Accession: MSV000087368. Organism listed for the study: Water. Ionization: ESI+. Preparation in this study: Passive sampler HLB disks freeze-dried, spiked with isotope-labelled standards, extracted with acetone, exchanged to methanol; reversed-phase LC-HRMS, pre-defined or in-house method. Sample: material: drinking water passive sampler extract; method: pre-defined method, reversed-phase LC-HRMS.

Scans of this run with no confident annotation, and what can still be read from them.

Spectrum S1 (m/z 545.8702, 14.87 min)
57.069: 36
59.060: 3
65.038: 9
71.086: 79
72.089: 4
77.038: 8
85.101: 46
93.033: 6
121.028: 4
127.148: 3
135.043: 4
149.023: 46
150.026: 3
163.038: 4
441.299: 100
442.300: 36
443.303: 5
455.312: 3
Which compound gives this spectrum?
By mass alone: 149.023 C8H5O3+, 85.101 C6H13+, 71.086 C5H11+. Often a marker: 149.023 (phthalate); isomers are possible. No formula scored well. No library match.

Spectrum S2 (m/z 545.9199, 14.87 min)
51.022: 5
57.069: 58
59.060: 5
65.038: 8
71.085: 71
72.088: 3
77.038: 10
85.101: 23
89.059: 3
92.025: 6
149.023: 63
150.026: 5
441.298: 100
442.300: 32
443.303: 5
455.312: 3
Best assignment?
By mass alone: 149.023 C8H5O3+, 71.085 C5H11+. Often a marker: 149.023 (phthalate); isomers are possible. No formula scored well. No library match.

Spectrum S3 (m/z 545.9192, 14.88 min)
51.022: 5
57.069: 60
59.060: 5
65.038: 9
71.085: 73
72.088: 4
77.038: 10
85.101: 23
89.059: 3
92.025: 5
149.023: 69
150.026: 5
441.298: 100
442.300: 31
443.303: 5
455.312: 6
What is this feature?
By mass alone: 149.023 C8H5O3+, 71.085 C5H11+. Often a marker: 149.023 (phthalate); isomers are possible. No formula scored well. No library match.

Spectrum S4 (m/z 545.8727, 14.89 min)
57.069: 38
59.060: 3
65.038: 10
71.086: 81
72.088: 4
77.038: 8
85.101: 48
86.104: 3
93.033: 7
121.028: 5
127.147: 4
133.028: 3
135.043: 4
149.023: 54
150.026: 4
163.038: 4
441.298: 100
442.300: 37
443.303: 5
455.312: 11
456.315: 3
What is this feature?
By mass alone: 149.023 C8H5O3+, 85.101 C6H13+, 71.086 C5H11+. Often a marker: 149.023 (phthalate); isomers are possible. No formula scored well. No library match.

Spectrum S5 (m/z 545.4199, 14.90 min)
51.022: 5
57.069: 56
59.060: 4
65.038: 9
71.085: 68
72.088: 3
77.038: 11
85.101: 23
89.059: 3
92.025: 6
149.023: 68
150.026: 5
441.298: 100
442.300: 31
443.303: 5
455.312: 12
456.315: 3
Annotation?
By mass alone: 149.023 C8H5O3+, 71.085 C5H11+. Often a marker: 149.023 (phthalate); isomers are possible. No formula scored well. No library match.

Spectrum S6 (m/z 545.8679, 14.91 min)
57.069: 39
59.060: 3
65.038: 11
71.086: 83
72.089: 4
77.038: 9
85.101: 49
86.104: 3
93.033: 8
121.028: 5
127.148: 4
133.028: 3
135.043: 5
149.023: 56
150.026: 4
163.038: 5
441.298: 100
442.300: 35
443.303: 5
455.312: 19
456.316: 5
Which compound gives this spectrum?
By mass alone: 149.023 C8H5O3+, 121.028 C7H5O2+, 85.101 C6H13+, 71.086 C5H11+. Often a marker: 149.023 (phthalate); isomers are possible. No formula scored well. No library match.

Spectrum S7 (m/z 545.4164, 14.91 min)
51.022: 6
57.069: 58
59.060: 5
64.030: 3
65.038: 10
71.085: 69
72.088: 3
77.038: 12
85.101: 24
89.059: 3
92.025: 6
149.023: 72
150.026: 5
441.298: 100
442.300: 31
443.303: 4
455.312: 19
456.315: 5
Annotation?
By mass alone: 149.023 C8H5O3+, 71.085 C5H11+. Often a marker: 149.023 (phthalate); isomers are possible. No formula scored well. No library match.

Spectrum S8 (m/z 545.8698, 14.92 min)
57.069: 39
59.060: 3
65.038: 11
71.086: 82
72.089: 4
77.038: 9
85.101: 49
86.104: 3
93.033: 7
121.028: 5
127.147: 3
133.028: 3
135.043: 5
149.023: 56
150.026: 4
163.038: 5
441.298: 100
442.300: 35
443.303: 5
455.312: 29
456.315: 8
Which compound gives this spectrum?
By mass alone: 149.023 C8H5O3+, 121.028 C7H5O2+, 85.101 C6H13+, 71.086 C5H11+. Often a marker: 149.023 (phthalate); isomers are possible. No formula scored well. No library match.

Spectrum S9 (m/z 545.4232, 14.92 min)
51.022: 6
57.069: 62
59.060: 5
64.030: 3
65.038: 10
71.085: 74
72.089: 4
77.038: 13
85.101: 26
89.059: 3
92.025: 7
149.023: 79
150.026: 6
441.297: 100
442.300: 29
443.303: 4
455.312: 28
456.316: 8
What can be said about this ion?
By mass alone: 149.023 C8H5O3+, 71.085 C5H11+. Often a marker: 149.023 (phthalate); isomers are possible. No formula scored well. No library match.

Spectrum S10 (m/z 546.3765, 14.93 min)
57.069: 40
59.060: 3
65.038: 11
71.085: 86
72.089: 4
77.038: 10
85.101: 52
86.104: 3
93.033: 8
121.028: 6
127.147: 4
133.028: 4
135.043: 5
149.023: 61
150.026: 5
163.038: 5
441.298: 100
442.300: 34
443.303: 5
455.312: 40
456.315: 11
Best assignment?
By mass alone: 149.023 C8H5O3+, 121.028 C7H5O2+, 85.101 C6H13+, 71.085 C5H11+. Often a marker: 149.023 (phthalate); isomers are possible. No formula scored well. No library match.

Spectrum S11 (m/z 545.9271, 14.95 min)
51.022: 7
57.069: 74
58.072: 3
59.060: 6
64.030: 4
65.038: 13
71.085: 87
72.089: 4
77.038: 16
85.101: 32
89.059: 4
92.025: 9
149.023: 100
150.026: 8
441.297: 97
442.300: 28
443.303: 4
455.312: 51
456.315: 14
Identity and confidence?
By mass alone: 149.023 C8H5O3+, 71.085 C5H11+. Often a marker: 149.023 (phthalate); isomers are possible. No formula scored well. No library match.

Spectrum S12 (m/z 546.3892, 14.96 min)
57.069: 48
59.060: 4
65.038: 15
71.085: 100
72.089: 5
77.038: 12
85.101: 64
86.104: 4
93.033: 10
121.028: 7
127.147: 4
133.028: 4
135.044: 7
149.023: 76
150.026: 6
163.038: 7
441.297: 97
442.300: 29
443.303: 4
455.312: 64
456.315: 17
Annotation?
By mass alone: 149.023 C8H5O3+, 121.028 C7H5O2+, 85.101 C6H13+, 71.085 C5H11+. Often a marker: 149.023 (phthalate); isomers are possible. No formula scored well. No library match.

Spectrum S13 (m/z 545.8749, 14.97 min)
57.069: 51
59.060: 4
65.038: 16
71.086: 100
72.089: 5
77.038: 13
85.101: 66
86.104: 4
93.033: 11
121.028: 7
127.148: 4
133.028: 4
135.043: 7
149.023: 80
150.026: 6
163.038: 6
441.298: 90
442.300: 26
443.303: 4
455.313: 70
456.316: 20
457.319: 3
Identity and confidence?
By mass alone: 149.023 C8H5O3+, 121.028 C7H5O2+, 93.033 C6H5O+, 85.101 C6H13+, 71.086 C5H11+. Often a marker: 149.023 (phthalate); isomers are possible. No formula scored well. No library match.

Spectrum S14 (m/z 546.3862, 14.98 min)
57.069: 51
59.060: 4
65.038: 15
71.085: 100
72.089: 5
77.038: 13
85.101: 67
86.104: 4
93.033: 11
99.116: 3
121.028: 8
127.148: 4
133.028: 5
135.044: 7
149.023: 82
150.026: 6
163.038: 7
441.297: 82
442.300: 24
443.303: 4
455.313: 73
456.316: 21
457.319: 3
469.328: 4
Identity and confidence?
By mass alone: 149.023 C8H5O3+, 121.028 C7H5O2+, 85.101 C6H13+, 71.085 C5H11+. Often a marker: 149.023 (phthalate); isomers are possible. No formula scored well. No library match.

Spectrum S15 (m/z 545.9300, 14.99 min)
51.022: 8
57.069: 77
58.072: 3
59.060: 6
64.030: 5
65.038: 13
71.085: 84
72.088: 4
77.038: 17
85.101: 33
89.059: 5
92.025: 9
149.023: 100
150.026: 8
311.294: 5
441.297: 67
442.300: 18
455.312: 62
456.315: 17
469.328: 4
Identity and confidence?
By mass alone: 149.023 C8H5O3+, 71.085 C5H11+. Often a marker: 149.023 (phthalate); isomers are possible. No formula scored well. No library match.
